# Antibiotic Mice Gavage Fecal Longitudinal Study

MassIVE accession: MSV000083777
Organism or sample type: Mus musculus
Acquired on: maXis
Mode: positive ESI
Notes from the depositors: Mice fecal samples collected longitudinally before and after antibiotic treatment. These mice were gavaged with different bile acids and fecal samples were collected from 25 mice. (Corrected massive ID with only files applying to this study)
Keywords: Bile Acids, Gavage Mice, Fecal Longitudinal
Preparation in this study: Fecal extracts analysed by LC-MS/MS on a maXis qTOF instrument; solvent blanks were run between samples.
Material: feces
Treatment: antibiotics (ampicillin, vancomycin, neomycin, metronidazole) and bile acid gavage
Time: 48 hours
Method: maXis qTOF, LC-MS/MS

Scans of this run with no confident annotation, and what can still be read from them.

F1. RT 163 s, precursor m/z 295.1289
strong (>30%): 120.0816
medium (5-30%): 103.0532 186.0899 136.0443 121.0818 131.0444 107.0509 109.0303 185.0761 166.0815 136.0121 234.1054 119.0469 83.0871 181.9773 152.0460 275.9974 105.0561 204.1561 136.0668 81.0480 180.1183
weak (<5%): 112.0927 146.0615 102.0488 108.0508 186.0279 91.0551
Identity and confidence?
Likely formula C14H18N2O5 ([M+H]+, ion C14H19N2O5+).

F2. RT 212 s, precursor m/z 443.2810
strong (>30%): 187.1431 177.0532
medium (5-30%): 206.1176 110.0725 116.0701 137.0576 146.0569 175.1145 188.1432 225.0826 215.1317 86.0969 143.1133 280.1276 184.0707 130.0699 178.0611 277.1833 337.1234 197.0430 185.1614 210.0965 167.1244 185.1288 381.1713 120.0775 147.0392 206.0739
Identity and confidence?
Low-mass fragments fit 116.0701 C5H10NO2+, 86.0969 C5H12N+. No confident formula. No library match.

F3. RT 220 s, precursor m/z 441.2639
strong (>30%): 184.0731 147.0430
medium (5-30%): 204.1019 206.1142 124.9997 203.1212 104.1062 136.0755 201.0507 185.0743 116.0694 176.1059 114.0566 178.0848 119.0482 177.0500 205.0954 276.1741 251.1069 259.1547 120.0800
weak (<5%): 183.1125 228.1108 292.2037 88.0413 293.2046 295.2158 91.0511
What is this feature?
Low-mass fragments fit 136.0755 C8H10NO+, 120.0800 C8H10N+, 116.0694 C5H10NO2+, 104.1062 C5H14NO+. No confident formula. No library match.

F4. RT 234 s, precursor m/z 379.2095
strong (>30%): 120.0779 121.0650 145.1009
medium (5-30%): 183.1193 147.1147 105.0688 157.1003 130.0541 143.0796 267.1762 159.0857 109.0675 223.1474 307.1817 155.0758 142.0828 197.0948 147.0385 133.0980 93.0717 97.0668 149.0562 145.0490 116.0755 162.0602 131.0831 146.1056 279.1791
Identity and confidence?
Composition C21H31O6+; not identified further. This scan alone may not settle the call. Some main peaks are unassigned, so the spectrum may be mixed.

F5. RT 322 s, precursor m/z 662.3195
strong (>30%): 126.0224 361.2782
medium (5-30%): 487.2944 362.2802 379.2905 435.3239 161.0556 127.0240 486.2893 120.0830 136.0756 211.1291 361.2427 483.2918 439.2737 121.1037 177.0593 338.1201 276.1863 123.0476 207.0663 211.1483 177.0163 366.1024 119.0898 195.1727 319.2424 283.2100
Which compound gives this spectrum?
Low-mass fragments fit 136.0756 C8H10NO+. No confident formula. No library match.

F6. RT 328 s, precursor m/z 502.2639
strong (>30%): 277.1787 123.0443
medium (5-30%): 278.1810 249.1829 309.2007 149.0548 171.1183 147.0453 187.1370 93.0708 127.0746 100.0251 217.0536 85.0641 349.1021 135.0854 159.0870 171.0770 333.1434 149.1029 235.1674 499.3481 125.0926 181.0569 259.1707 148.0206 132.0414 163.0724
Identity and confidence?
Low-mass fragments fit 123.0443 C7H7O2+. No confident formula. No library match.

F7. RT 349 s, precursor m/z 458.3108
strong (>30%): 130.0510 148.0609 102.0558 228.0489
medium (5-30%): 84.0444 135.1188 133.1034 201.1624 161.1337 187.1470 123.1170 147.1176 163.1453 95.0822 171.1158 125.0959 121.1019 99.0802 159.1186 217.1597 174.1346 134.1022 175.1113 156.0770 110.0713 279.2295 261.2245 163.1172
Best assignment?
Composition C24H44NO7+; not identified further.

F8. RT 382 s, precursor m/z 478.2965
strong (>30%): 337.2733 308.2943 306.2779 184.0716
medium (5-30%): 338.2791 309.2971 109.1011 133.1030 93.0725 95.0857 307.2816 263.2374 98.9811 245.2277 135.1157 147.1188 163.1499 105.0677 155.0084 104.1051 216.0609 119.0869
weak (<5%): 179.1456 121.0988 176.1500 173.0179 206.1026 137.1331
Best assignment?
Low-mass fragments fit 135.1157 C10H15+, 109.1011 C8H13+, 95.0857 C7H11+. No confident formula. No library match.
